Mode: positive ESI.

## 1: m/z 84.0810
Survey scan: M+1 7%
x 84.0810 | i 100 | ann C5H10N+ precursor / x 56.0501 | i 60 | ann C3H6N+ loss of C2H4 / x 67.0548 | i 7 | ann C5H7+ loss of NH3 / x 67.0172 | i 4
Which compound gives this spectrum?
C5H10N+; most likely C5H9N as [M+H]+. No structure assigned. Eluted at 7.6 min. CE 30.
Chance of each structure: 0.08 Pentanenitrile, CCCCC#N as [M+H]+; 0.03 Prolinol, OCC1CCCN1 as [M+H-H2O]+; 0.89 other

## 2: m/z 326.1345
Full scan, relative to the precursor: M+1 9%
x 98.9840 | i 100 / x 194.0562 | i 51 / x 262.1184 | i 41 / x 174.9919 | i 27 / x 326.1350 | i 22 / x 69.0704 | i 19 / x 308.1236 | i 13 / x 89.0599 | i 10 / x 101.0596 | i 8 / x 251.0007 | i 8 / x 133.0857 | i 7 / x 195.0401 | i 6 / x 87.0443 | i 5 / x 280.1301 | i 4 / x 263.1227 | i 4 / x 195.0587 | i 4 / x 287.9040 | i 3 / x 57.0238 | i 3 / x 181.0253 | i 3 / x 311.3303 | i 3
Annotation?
Neutral losses: H2O to 308.1236, CH2O2 + H2O to 262.1184. By mass alone: 101.0596 C5H9O2+, 89.0599 C4H9O2+, 87.0443 C4H7O2+, 69.0704 C5H9+. Eluted at 7.8 min. CE 30.

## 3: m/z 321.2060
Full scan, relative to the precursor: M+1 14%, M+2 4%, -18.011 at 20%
x 165.0909 | i 100 | ann C10H13O2+ loss of C9H16O2 / x 166.0951 | i 5 / x 109.1007 | i 4 | ann C8H13+ / x 137.0954 | i 4 / x 147.1744 | i 4
What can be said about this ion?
Tentatively 5'-Carboxy-alpha-chromanol, Cc1c(C)c2c(c(C)c1O)CCC(C)(CCCC(C)C(=O)O)O2 (C19H28O4, [M+H]+). Eluted at 8.4 min. CE 30.
Chance of each structure for C19H28O4 [M+H]+: 0.62 5'-Carboxy-alpha-chromanol, Cc1c(C)c2c(c(C)c1O)CCC(C)(CCCC(C)C(=O)O)O2; 0.05 Cc1c(C)c2c(c(C)c1O)CCC(C)(CCC(=O)OC(C)C)O2; 0.33 other

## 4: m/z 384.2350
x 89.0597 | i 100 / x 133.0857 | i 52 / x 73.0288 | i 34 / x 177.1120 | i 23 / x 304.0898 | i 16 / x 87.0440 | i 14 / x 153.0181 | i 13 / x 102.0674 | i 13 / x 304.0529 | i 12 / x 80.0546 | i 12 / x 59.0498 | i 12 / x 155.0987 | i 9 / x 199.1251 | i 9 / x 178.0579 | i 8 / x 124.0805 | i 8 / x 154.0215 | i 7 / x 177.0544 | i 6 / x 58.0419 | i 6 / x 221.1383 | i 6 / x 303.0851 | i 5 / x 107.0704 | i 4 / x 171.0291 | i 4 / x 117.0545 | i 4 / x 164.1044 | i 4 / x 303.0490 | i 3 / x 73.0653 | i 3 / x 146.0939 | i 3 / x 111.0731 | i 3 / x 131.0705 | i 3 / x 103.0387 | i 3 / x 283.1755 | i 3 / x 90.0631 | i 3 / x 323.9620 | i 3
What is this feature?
By mass alone: 89.0597 C4H9O2+, 87.0440 C4H7O2+, 73.0288 C3H5O2+, 59.0498 C3H7O+. The spectrum may be mixed. Eluted at 8.8 min. CE 30.

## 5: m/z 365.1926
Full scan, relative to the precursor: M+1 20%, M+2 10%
x 365.1927 | i 100 | ann C16H33N2O3S2+ precursor / x 84.0809 | i 90 | ann C5H10N+ / x 123.0803 | i 51 | ann C8H11O+ / x 219.0873 | i 44 | ann C10H19OS2+ loss of C6H14N2O2 / x 171.0838 | i 30 | ann C9H15OS+ loss of C7H18N2O2S / x 254.1573 | i 23 | ann C14H24NOS+ loss of C2H9NO2S / x 130.0862 | i 18 | ann C6H12NO2+ / x 317.1892 | i 14 | ann C15H29N2O3S+ loss of CH4S / x 95.0853 | i 10 | ann C7H11+ / x 147.1129 | i 7 | ann C6H15N2O2+ / x 206.1538 | i 5 | ann C13H20NO+ loss of C3H13NO2S2 / x 302.1607 | i 4 | ann C15H28NOS2+ loss of CH5NO2 / x 129.1025 | i 3 / x 89.0597 | i 2 / x 79.0546 | i 2 / x 269.1850 | i 2
What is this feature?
C16H33N2O3S2+; most likely C16H32N2O3S2 as [M+H]+. No structure assigned. Likely class: Carboxylic acids and derivatives. Eluted at 8.8 min. CE 30.
Chance of each structure for C16H32N2O3S2 [M+H]+: 0.18 CSCCC(CCCCC(=O)NCCCCC(N)C(=O)O)SC (in silico); 0.82 other

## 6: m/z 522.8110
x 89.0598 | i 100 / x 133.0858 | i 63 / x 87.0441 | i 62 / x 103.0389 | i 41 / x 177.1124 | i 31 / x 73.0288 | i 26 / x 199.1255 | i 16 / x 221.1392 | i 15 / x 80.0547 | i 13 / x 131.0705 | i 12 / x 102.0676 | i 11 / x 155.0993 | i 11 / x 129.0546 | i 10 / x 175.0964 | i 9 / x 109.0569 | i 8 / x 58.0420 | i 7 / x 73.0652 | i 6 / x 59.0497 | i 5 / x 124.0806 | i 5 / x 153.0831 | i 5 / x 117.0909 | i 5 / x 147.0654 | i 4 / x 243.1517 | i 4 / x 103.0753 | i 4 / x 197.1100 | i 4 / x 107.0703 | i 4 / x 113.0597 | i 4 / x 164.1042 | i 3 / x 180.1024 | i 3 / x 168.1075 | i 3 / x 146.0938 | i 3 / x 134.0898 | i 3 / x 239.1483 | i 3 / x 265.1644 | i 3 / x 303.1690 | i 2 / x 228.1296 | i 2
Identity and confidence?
By mass alone: 131.0705 C6H11O3+, 129.0546 C6H9O3+, 103.0389 C4H7O3+, 89.0598 C4H9O2+, 87.0441 C4H7O2+, 73.0652 C4H9O+, 73.0288 C3H5O2+, 59.0497 C3H7O+. The spectrum may be mixed. Eluted at 8.8 min. CE 30.

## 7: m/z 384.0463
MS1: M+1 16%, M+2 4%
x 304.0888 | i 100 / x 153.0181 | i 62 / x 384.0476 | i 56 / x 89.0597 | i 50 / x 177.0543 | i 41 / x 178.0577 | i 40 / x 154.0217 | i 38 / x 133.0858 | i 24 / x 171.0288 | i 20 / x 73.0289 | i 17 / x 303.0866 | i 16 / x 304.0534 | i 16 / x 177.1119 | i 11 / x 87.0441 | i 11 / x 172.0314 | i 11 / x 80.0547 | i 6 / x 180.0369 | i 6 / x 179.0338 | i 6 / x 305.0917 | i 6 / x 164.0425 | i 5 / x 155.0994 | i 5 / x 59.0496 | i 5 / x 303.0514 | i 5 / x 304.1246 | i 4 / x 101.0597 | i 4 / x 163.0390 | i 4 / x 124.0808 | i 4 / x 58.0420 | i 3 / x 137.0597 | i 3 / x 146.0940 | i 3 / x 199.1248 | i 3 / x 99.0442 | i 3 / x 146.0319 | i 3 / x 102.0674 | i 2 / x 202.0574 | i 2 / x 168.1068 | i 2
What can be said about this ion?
Ion formula C16H15O9S+; adduct and structure open. The selected precursor is its M+1 isotope peak. Eluted at 8.9 min. CE 30.

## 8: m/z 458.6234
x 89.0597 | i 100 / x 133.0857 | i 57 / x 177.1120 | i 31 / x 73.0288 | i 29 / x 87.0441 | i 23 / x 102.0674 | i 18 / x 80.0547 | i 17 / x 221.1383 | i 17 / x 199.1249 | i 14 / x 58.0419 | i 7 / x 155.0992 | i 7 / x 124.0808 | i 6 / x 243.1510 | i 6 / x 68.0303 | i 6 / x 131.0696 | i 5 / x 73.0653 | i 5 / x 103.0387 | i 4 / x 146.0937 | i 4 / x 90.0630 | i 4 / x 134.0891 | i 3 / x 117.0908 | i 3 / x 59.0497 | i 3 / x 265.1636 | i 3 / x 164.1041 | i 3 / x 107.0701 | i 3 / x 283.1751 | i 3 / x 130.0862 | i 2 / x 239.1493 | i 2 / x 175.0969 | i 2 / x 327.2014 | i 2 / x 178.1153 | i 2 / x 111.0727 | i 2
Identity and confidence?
Likely multiply charged ion. This ion alone may not settle the call. The spectrum may be mixed. Eluted at 9.4 min. CE 30.

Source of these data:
Instrument: Thermo Scientific Q Exactive Plus
